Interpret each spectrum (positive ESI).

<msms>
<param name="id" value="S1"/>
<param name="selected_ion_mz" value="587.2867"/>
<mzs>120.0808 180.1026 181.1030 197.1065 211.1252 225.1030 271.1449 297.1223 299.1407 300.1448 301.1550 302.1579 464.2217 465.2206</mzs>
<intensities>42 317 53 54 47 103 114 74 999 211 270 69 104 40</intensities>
<annotation>"C8H10N+" "C10H14NO2+" "" "" "" "C14H13N2O+" "C16H19N2O2+" "" "C20H17N3+•" "" "C17H21N2O3+" "" "C31H30NO3+" ""</annotation>
</msms>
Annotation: C33H39N4O6+; most likely C33H38N4O6 as [M+H]+. No structure assigned. Likely class: Tetrapyrroles and derivatives. tR 309 s.
Candidates for C33H38N4O6 [M+H]+, with the chance of each: C=CC1=C(C)C(=Cc2[nH]c(Cc3[nH]c(CC4NC(=O)C(C)=C4C=C)c(C)c3CCC(=O)O)c(CCC(=O)O)c2C)NC1=O 0.46; C=CC1=C(C)C(=Cc2[nH]c(Cc3[nH]c(CC4NC(=O)C(C)=C4C=C)c(C)c3CCOC=O)c(CCC(=O)O)c2C)NC1=O 0.04; C=CC1=C(C)C(Cc2[nH]c(C3CC(=O)c4c3[nH]c(Cc3[nH]c(C=O)c(C)c3CCO)c4C)c(CCC(=O)O)c2C)NC1=O 0.03; something else 0.47

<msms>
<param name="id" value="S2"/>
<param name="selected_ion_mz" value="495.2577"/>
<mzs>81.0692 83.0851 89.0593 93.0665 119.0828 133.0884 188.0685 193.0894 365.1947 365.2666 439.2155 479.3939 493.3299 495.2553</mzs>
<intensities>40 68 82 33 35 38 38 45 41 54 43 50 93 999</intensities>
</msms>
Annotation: Small ions: 89.0593 C4H9O2+, 83.0851 C6H11+. tR 409 s.

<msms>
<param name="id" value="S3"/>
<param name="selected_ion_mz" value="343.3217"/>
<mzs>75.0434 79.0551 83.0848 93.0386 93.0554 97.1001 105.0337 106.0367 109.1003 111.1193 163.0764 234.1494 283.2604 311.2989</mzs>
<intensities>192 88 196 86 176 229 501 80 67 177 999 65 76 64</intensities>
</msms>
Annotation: Best ion formula, uncertain: C21H43O3+. tR 436 s.

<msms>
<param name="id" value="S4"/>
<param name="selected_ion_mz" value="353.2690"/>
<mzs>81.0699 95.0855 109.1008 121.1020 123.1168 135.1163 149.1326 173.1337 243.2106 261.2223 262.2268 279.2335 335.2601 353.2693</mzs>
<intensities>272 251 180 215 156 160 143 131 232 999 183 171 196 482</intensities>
<annotation>"C6H9+" "C7H11+" "C8H13+" "C9H13+" "C9H15+" "C10H15+" "C11H17+" "C13H17+" "C18H27+" "C18H29O+ (C3H8O3 lost)" "" "" "" "C21H37O4+ precursor"</annotation>
</msms>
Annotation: A weak lead: MG 18:3, C21H36O4, [M+H]+. tR 348 s.

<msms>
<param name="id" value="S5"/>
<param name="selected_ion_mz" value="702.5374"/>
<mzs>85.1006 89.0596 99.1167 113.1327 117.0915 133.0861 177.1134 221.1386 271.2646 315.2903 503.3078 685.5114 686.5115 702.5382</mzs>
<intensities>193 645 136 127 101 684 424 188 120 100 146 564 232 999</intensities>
<annotation>"C6H13+" "C4H9O2+" "C7H15+" "C8H17+" "C6H13O2+" "C6H13O3+" "" "C10H21O5+" "C17H35O2+" "C19H39O3+" "C22H47O12+" "C35H73O12+ (NH3 lost)" "" "C35H76NO12+ precursor"</annotation>
</msms>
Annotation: Tentatively CCCCCCCCCCCCCOCCOCCOCCOCCOCCOCCOCCOCCOCCOCCOCCO or a related isomer (C35H72O12, [M+NH4]+). Likely class: Organooxygen compounds. tR 356 s.
Candidates for C35H72O12 [M+NH4]+, with the chance of each: CCCCCCCCCCCCCOCCOCCOCCOCCOCCOCCOCCOCCOCCOCCOCCO 0.41; CC(C)CCCCCCCCCCOCCOCCOCCOCCOCCOCCOCCOCCOCCOCCOCCO 0.07; something else 0.52

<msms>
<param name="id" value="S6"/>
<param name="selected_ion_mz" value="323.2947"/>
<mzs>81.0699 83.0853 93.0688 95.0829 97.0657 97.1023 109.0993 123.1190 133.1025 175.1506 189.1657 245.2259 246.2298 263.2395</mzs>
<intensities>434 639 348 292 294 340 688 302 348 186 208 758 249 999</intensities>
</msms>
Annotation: Best ion formula, uncertain: C21H39O2+. A better scan would help confirm this. Much of the strong signal is not assigned to this ion. tR 430 s.

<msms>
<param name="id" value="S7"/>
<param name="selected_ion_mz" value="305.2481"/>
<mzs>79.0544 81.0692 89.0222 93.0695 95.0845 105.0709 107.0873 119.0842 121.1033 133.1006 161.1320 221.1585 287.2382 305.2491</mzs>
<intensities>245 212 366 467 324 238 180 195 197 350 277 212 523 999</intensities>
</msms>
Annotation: The ion is C20H33O2+. tR 405 s.

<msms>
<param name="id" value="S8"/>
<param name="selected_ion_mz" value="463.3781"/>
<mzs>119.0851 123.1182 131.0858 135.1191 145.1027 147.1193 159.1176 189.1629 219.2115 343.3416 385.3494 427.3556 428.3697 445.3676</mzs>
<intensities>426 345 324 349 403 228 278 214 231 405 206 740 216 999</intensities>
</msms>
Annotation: Best ion formula, uncertain: C29H51O4+. tR 448 s.

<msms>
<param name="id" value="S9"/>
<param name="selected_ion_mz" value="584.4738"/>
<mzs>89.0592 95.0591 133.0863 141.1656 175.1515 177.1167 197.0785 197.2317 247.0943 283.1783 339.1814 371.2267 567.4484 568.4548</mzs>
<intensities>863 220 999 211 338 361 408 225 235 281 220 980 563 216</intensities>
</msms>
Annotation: Best ion formula, uncertain: C30H66NO9+. tR 393 s.

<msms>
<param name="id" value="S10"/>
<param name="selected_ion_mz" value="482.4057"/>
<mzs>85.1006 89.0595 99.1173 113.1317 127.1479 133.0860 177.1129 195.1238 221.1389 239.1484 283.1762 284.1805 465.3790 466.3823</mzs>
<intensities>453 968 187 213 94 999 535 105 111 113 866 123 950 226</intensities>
<annotation>"C6H13+" "" "C7H15+" "C8H17+" "C9H19+" "" "" "C8H19O5+" "" "C10H23O6+" "C12H27O7+" "" "C25H53O7+ (NH3 lost)" ""</annotation>
</msms>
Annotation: C25H56NO7+; most likely C25H52O7 as [M+NH4]+. No structure assigned. Likely class: Organooxygen compounds. tR 359 s.
Candidates for C25H52O7 [M+NH4]+, with the chance of each: CCCCCCCCCCCCCOCCOCCOCCOCCOCCOCCO 0.33; CC(C)CCCCCCCCCCOCCOCCOCCOCCOCCOCCO 0.15; something else 0.52

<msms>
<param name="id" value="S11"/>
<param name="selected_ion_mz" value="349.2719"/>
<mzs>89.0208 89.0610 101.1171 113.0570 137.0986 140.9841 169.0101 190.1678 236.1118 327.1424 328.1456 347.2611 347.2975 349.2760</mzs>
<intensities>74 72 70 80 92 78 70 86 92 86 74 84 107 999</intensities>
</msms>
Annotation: No confident match or formula. tR 412 s.

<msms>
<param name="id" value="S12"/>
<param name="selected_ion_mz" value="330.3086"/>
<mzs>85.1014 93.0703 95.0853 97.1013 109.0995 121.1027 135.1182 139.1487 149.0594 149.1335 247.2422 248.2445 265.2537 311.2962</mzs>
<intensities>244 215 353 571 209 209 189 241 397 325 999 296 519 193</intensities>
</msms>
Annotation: C20H41O3+; most likely C20H40O3 as [M+H]+. No structure assigned. Likely class: Fatty Acyls. What was isolated is the M+1 isotope of that ion. tR 434 s.

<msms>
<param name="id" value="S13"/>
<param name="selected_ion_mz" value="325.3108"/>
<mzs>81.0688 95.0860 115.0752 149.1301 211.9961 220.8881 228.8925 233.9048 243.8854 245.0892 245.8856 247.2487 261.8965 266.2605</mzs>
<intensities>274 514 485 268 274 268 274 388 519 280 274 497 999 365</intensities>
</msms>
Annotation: Best ion formula, uncertain: C21H41O2+. A better scan would help confirm this. tR 455 s.

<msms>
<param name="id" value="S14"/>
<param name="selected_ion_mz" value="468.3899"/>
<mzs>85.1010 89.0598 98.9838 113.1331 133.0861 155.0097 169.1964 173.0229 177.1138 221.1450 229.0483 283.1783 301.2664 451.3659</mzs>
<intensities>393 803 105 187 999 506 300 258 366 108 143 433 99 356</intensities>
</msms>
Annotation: C24H54NO7+; most likely C24H50O7 as [M+NH4]+. No structure assigned. tR 347 s.

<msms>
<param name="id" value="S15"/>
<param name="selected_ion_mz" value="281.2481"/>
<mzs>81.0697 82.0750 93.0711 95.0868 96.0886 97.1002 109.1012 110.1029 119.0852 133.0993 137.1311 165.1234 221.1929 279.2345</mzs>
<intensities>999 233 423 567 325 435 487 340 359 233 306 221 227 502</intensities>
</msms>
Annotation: The ion is C18H33O2+. tR 384 s.

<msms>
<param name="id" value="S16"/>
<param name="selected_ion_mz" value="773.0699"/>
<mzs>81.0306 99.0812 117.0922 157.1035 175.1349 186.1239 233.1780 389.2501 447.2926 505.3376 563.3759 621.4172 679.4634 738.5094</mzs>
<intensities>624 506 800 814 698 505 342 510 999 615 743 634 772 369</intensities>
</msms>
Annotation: Small ions: 99.0812 C6H11O+. tR 511 s.

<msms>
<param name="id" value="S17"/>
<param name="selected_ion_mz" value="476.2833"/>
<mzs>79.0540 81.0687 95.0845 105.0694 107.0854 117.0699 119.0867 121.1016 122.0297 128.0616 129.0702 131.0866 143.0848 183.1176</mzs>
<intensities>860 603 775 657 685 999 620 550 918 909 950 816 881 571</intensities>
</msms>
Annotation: Small ions: 129.0702 C10H9+, 121.1016 C9H13+, 117.0699 C9H9+, 107.0854 C8H11+, 105.0694 C8H9+, 79.0540 C6H7+. tR 303 s.

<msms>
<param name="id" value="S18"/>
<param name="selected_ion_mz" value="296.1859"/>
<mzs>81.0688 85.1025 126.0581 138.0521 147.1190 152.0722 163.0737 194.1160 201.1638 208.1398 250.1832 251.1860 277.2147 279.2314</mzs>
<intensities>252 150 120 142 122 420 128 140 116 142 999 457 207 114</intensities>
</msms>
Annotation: Best ion formula, uncertain: C16H26NO4+. tR 269 s.

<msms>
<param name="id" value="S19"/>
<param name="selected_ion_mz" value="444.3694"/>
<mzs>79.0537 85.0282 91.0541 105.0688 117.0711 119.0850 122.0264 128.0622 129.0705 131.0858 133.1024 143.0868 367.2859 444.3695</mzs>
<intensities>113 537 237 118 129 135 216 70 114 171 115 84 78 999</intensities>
<annotation>"C6H7+" "C4H5O2+" "C7H7+" "" "" "C9H11+" "" "C10H8+•" "C10H9+" "C10H11+" "" "" "C22H39O4+ (C3H11NO lost)" "C25H50NO5+ precursor"</annotation>
</msms>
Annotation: Best ion formula, uncertain: C25H50NO5+. A better scan would help confirm this. tR 271 s.

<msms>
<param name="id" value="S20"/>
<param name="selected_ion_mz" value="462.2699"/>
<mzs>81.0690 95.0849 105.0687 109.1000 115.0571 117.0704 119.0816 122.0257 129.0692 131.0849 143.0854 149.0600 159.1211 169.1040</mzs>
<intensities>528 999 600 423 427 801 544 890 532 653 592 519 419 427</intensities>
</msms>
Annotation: Small ions: 143.0854 C11H11+, 119.0816 C4H11N2O2+, 117.0704 C9H9+, 95.0849 C7H11+. tR 290 s.

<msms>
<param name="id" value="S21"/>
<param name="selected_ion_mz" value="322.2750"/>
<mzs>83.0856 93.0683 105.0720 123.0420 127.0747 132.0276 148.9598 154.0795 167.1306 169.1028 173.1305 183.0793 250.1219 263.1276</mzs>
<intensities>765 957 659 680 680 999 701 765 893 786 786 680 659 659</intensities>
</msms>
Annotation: The ion is C20H36NO2+. Much of the strong signal is not assigned to this ion. tR 407 s.

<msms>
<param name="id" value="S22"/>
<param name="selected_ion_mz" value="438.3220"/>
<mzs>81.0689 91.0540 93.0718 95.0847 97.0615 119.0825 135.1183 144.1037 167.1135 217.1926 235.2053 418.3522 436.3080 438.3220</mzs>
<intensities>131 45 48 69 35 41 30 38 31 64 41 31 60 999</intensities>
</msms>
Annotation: Best ion formula, uncertain: C25H44NO5+. tR 269 s.

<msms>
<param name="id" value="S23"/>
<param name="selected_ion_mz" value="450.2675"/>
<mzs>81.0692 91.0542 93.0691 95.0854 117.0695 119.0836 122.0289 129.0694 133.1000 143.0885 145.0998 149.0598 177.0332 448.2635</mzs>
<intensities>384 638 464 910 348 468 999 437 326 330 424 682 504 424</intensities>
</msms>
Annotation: Small ions: 129.0694 C10H9+, 117.0695 C9H9+, 95.0854 C7H11+, 91.0542 C7H7+. tR 288 s.

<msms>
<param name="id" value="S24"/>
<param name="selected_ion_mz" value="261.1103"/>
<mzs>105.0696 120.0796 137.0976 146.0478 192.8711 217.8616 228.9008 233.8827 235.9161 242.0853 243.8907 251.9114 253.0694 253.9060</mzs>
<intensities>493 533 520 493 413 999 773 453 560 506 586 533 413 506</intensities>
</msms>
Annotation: Small ions: 105.0696 C8H9+. tR 510 s.

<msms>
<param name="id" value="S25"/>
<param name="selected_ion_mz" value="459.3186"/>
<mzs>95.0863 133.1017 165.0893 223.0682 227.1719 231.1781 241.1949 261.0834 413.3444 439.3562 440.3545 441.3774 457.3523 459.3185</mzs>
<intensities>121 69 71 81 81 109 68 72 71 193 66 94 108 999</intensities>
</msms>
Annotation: Small ions: 133.1017 C10H13+, 95.0863 C7H11+. tR 465 s.

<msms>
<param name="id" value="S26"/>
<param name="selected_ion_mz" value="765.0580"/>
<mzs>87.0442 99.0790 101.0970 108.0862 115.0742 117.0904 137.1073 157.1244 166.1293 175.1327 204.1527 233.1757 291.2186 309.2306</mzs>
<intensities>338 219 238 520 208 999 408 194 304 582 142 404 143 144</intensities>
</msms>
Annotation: Small ions: 137.1073 C8H13N2+, 87.0442 C4H7O2+. tR 505 s.

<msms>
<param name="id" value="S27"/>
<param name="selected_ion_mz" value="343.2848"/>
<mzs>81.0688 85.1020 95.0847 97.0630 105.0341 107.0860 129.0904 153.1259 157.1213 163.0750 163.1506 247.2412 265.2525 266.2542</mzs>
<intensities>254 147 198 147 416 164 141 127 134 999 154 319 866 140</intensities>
<annotation>"" "C6H13+" "C7H11+" "" "C7H5O+" "C8H11+" "C7H13O2+" "" "" "" "" "C18H31+ (C2H8O4 lost)" "C18H33O+ (C2H6O3 lost)" ""</annotation>
</msms>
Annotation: C20H39O4+; most likely C20H38O4 as [M+H]+. No structure assigned. tR 408 s.
Candidates for C20H38O4 [M+H]+, with the chance of each: 9-acetyloxyoctadecanoic acid, CCCCCCCCCC(CCCCCCCC(=O)O)OC(C)=O 0.07; 12-acetyloxyoctadecanoic acid, CCCCCCC(CCCCCCCCCCC(=O)O)OC(C)=O 0.05; something else 0.88

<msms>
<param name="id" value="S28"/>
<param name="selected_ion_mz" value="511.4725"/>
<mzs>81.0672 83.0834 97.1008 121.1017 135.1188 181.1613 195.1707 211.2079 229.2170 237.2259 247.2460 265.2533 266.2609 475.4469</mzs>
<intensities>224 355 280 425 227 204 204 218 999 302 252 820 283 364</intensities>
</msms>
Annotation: Best ion formula, uncertain: C32H63O4+. Much of the strong signal is not assigned to this ion. tR 493 s.

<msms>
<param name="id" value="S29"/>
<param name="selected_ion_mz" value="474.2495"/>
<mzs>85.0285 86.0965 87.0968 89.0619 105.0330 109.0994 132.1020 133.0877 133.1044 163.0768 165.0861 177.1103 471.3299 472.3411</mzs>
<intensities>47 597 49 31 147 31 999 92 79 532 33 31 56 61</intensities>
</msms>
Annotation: Small ions: 132.1020 C6H14NO2+, 86.0965 C5H12N+. tR 330 s.

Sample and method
Species: Homo sapiens
Acquired on: maXis
Sample: material: stool; recent antibiotic use: <6 months; clinical group: rotavirus vaccine non-responder; extract: ethanol extraction
Dataset: CMI - UVA Fecal Metabolomics 10.11.2018
